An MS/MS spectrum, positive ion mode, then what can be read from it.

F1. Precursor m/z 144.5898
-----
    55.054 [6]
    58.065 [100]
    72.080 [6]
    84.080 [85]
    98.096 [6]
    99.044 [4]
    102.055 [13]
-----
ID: No annotation. The spectrum may be mixed. RT = 500 s Collision energy 35.

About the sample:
Species: Homo sapiens
Acquired on: Obitrap ID-X Tribrid
Sample metadata: clinical group: deceased body donor; material: tibial bone; method: HILIC, positive ESI, metabolomics; time: 872 days post-mortem; decomposition stage: Skeletonised
Data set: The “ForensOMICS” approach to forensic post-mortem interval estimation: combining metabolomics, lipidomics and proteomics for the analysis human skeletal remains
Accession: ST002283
